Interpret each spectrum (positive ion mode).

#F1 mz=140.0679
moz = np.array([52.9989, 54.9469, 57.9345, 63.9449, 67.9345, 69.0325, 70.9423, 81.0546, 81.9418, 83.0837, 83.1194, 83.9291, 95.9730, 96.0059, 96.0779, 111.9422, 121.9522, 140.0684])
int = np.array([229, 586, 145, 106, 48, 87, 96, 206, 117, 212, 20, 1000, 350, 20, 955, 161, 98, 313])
Mass differences fit CO2 to 96.0779. Best ion formula, uncertain: C5H11NNaO2+. The call may need more than this one scan. Some main peaks are unassigned, so the spectrum may be mixed.

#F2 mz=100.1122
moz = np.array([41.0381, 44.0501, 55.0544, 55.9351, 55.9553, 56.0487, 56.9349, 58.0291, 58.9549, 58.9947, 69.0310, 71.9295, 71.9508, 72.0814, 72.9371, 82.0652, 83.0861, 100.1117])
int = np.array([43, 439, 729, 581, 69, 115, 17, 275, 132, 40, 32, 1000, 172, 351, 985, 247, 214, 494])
Mass differences fit NH3 to 83.0861, C2H4 to 72.0814, C2H7N to 55.0544, C4H8 to 44.0501. C6H14N+; most likely C6H13N as [M+H]+. No structure assigned. Some main peaks are unassigned, so the spectrum may be mixed.

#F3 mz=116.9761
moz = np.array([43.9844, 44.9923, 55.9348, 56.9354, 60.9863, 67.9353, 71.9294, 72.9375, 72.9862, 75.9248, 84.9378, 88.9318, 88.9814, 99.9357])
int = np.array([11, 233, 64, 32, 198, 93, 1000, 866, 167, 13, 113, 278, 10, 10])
Likely inorganic or metal-containing ion. Confidence 0.80.

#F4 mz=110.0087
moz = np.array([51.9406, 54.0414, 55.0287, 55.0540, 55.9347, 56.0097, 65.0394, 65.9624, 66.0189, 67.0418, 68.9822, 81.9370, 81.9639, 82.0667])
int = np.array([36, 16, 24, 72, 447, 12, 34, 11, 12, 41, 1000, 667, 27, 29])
Likely inorganic or metal-containing ion. Confidence 0.80.

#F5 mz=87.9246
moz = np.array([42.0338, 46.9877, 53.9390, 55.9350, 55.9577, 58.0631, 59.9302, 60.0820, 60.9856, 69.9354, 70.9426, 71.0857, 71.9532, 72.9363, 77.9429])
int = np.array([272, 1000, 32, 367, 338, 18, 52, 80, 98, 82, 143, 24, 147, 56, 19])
Likely inorganic or metal-containing ion. Confidence 0.80.

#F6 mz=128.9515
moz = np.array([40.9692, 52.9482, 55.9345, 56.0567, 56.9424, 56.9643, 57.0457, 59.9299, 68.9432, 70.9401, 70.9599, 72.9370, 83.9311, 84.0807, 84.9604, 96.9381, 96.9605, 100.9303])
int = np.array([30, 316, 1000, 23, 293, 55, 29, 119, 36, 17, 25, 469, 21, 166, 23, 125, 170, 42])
Likely inorganic or metal-containing ion. Confidence 0.80.

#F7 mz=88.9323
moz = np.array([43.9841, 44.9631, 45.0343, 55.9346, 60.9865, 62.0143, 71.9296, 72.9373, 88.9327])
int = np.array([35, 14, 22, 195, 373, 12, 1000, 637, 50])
Likely inorganic or metal-containing ion. Confidence 0.80.

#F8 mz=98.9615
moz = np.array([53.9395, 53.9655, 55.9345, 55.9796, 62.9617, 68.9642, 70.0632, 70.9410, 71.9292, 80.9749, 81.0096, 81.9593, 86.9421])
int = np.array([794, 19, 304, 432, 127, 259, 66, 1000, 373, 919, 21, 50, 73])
Likely inorganic or metal-containing ion. Confidence 0.80.

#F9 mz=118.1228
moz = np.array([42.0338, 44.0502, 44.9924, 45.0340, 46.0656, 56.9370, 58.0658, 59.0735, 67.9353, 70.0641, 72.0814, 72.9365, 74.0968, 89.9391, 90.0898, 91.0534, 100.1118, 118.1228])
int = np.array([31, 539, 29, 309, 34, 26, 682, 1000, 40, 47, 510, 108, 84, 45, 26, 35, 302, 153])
Mass differences fit H2O to 100.1118, C2H6O to 72.0814. [M+H]+ of C6H15NO, probably N,N-Diethylethanolamine, CCN(CC)CCO. Class: Organonitrogen compounds. Confidence 0.80.
Chance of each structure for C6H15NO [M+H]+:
- N,N-Diethylethanolamine, CCN(CC)CCO, p=0.80
- something else, p=0.20

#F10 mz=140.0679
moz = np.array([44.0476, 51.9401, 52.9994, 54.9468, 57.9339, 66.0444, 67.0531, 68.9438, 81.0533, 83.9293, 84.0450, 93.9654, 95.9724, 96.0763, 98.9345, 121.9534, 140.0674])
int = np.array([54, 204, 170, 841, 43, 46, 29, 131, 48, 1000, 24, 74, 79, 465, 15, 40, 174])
Best ion formula, uncertain: C5H11NNaO2+. The call may need more than this one scan. Some main peaks are unassigned, so the spectrum may be mixed.

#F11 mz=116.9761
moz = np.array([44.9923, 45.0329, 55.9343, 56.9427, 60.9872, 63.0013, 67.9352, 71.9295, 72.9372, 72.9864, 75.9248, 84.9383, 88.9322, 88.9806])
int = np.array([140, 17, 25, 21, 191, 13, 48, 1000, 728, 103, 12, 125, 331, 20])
Likely inorganic or metal-containing ion. Confidence 0.80.

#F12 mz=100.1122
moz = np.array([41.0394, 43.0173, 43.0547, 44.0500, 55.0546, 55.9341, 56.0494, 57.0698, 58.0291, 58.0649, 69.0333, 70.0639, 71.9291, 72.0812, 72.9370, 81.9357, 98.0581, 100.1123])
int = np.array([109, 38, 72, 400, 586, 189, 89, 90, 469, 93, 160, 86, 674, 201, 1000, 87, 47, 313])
Mass differences fit C2H4 to 72.0812, C2H7N to 55.0546, C4H8 to 44.0500, C3H9N to 41.0394. Fragments: 55.0546 C4H7+, 44.0500 C2H6N+. C6H14N+; most likely C6H13N as [M+H]+. No structure assigned. Some main peaks are unassigned, so the spectrum may be mixed.

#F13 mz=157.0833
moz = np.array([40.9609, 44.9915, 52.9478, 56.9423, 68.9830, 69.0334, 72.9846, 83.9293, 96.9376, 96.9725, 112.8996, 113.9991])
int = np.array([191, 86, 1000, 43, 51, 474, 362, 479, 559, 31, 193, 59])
Likely inorganic or metal-containing ion. Confidence 0.80.

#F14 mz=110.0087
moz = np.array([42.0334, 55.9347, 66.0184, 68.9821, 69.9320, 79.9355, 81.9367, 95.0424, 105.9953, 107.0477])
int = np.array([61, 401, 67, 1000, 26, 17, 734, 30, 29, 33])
Likely inorganic or metal-containing ion. Confidence 0.80.

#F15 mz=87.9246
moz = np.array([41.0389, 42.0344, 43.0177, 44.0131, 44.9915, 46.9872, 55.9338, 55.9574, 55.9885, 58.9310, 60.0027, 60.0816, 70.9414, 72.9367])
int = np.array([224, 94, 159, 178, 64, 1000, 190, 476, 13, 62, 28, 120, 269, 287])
Likely inorganic or metal-containing ion. Confidence 0.80.

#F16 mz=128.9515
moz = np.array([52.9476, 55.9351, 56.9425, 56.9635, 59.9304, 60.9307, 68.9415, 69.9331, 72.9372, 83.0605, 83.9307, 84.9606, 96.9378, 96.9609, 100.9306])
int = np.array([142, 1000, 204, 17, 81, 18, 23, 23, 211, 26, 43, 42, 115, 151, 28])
Likely inorganic or metal-containing ion. Confidence 0.80.

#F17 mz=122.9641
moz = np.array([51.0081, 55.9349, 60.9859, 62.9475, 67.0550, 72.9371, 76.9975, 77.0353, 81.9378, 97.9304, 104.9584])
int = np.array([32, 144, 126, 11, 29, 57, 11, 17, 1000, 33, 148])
Likely inorganic or metal-containing ion. Confidence 0.80.

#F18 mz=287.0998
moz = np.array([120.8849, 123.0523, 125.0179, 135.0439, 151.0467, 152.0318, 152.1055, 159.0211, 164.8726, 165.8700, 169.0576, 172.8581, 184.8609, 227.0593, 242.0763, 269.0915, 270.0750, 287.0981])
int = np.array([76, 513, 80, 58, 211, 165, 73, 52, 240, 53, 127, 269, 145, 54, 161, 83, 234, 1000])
[M+Na]+ of C13H16N2O4; best candidate, uncertain: Phenylacetylglutamine, NC(=O)CCC(NC(=O)Cc1ccccc1)C(=O)O.

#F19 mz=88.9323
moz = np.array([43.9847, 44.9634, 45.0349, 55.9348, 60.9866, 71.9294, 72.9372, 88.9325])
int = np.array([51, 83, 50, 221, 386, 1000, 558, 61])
Likely inorganic or metal-containing ion. Confidence 0.80.

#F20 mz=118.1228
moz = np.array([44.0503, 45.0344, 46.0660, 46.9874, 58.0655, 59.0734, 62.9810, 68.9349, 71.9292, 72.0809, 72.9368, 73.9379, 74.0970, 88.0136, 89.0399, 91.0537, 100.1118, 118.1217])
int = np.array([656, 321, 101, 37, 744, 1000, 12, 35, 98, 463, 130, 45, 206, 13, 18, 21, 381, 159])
Mass differences fit H2O to 100.1118, C2H6O to 72.0809. [M+H]+ of C6H15NO, probably N,N-Diethylethanolamine, CCN(CC)CCO. Class: Organonitrogen compounds. Confidence 0.80.
Chance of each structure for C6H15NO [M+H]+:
- N,N-Diethylethanolamine, CCN(CC)CCO, p=0.80
- something else, p=0.20

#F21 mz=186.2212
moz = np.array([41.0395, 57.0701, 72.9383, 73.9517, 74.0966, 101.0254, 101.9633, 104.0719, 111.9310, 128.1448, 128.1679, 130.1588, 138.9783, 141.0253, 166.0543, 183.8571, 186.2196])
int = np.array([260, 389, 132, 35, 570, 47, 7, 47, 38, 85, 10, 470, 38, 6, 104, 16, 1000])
Mass differences fit C4H8 to 130.1588. Low-mass fragments fit 130.1588 C8H20N+, 74.0966 C4H12N+, 57.0701 C4H9+. Formula candidates: C12H28N+, score 0.86. If right, neutral C12H27N, [M+H]+.

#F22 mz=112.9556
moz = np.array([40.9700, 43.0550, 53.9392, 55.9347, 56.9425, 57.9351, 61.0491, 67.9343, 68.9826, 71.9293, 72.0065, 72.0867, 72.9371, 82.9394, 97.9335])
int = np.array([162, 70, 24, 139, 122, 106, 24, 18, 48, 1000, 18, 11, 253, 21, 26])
Likely inorganic or metal-containing ion. Confidence 0.80.

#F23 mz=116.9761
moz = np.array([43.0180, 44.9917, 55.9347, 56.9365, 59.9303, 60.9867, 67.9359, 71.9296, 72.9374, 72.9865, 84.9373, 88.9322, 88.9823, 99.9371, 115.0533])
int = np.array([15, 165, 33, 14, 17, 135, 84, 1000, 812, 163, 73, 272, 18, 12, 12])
Likely inorganic or metal-containing ion. Confidence 0.80.

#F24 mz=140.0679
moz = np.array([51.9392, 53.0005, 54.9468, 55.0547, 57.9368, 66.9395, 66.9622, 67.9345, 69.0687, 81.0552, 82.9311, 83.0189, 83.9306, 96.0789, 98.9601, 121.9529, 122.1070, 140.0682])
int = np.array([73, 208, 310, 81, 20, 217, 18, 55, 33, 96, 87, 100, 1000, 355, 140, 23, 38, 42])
Mass differences fit CO2 to 96.0789. Best ion formula, uncertain: C5H11NNaO2+. The call may need more than this one scan. Some main peaks are unassigned, so the spectrum may be mixed.

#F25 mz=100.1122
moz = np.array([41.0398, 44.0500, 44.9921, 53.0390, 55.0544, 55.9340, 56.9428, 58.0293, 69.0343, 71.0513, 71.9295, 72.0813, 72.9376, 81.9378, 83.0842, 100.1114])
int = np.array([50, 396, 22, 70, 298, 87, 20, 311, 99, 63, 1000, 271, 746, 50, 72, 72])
Mass differences fit C2H4 to 72.0813, C2H7N to 55.0544, C4H8 to 44.0500. Main product ions: 72.0813 C4H10N+, 55.0544 C4H7+, 53.0390 C4H5+, 44.0500 C2H6N+. C6H14N+; most likely C6H13N as [M+H]+. No structure assigned. Some main peaks are unassigned, so the spectrum may be mixed.

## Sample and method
Species: Homo sapiens
MS platform: 6545 Q-TOF LC/MS
Data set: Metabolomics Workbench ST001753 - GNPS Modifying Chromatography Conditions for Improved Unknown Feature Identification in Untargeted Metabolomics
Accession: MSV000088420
